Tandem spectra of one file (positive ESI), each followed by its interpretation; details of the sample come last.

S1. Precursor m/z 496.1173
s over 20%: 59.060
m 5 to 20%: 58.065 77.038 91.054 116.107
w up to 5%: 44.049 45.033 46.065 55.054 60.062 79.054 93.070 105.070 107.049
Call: By mass alone: 116.107 C6H14NO+, 91.054 C7H7+, 77.038 C6H5+, 59.060 C2H7N2+, 58.065 C3H8N+. Formula candidates: C18H23N3NaO12+ (80% of fragment height). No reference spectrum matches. tR 5.5 min.

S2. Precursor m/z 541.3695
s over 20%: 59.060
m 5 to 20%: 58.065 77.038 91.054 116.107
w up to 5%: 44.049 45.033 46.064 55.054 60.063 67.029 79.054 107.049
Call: By mass alone: 116.107 C6H14NO+, 91.054 C7H7+, 77.038 C6H5+, 59.060 C2H7N2+, 58.065 C3H8N+. Formula: undetermined. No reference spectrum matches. tR 5.6 min.

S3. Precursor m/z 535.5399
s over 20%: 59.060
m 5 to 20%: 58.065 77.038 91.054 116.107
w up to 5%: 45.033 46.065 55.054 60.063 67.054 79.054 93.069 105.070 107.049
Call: By mass alone: 116.107 C6H14NO+, 91.054 C7H7+, 77.038 C6H5+, 59.060 C2H7N2+, 58.065 C3H8N+. Formula: undetermined. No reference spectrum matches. tR 5.6 min.

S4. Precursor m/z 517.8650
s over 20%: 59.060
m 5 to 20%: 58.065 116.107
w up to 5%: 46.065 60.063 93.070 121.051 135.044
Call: By mass alone: 116.107 C6H14NO+, 59.060 C2H7N2+, 58.065 C3H8N+. Formula: undetermined. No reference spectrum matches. tR 5.6 min.

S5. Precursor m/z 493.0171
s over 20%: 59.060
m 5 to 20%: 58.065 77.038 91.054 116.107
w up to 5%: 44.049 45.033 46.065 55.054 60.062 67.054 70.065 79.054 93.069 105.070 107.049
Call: By mass alone: 116.107 C6H14NO+, 91.054 C7H7+, 77.038 C6H5+, 59.060 C2H7N2+, 58.065 C3H8N+. Formula: undetermined. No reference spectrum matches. tR 5.5 min.

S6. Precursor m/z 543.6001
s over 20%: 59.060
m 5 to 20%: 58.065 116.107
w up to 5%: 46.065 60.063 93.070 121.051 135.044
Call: By mass alone: 116.107 C6H14NO+, 59.060 C2H7N2+, 58.065 C3H8N+. Formula: undetermined. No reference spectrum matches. tR 5.5 min.

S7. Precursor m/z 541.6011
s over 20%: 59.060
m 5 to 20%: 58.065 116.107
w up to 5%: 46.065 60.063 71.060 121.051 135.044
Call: By mass alone: 116.107 C6H14NO+, 59.060 C2H7N2+, 58.065 C3H8N+. Formula: undetermined. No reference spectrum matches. tR 5.6 min.

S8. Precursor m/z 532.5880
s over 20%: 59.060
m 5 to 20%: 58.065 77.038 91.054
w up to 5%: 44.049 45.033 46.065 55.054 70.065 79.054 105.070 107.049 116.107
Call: By mass alone: 91.054 C7H7+, 77.038 C6H5+, 59.060 C2H7N2+, 58.065 C3H8N+. Formula: undetermined. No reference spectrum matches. tR 5.6 min.

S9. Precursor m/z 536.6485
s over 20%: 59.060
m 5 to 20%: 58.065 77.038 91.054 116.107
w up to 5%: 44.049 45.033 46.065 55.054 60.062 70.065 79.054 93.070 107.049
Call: By mass alone: 116.107 C6H14NO+, 91.054 C7H7+, 77.038 C6H5+, 59.060 C2H7N2+, 58.065 C3H8N+. Formula: undetermined. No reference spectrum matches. tR 5.5 min.

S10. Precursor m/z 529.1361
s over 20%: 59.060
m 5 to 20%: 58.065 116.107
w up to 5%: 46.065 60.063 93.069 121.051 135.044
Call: By mass alone: 116.107 C6H14NO+, 59.060 C2H7N2+, 58.065 C3H8N+. Formula: undetermined. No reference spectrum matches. tR 5.6 min.

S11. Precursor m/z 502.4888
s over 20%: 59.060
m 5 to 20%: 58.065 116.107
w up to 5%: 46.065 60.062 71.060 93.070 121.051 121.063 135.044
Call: By mass alone: 116.107 C6H14NO+, 59.060 C2H7N2+, 58.065 C3H8N+. Formula: undetermined. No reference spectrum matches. tR 5.5 min.

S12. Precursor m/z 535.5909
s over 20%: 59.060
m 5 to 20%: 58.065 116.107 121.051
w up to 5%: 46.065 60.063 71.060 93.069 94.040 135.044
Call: By mass alone: 116.107 C6H14NO+, 59.060 C2H7N2+, 58.065 C3H8N+. Formula candidates: C36H75N2+ (38% of fragment height). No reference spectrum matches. tR 5.6 min.

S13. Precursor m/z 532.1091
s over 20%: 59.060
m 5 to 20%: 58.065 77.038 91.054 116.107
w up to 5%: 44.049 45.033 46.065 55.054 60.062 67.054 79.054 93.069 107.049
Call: By mass alone: 116.107 C6H14NO+, 91.054 C7H7+, 77.038 C6H5+, 59.060 C2H7N2+, 58.065 C3H8N+. Formula candidates: C25H18N5O9+ (77% of fragment height). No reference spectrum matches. tR 5.5 min.

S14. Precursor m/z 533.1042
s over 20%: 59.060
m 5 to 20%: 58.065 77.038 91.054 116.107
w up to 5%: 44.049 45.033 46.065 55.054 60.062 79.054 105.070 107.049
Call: By mass alone: 116.107 C6H14NO+, 91.054 C7H7+, 77.038 C6H5+, 59.060 C2H7N2+, 58.065 C3H8N+. Formula candidates: C15H27N4O13P2+ (77% of fragment height). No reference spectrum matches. tR 5.5 min.

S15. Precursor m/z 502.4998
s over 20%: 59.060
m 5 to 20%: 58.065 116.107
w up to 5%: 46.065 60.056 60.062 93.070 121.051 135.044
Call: By mass alone: 116.107 C6H14NO+, 59.060 C2H7N2+, 58.065 C3H8N+. Formula: undetermined. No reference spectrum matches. tR 5.5 min.

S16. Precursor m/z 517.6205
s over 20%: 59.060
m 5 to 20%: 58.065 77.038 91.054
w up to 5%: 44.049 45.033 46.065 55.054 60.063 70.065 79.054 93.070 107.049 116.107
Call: By mass alone: 91.054 C7H7+, 77.038 C6H5+, 59.060 C2H7N2+, 58.065 C3H8N+. Formula: undetermined. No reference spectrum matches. tR 5.6 min.

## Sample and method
Source given for the study: Water
Preparation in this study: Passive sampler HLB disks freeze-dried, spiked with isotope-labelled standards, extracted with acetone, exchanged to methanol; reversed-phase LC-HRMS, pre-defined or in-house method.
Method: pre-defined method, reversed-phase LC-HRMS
Material: drinking water passive sampler extract
Tags: Network
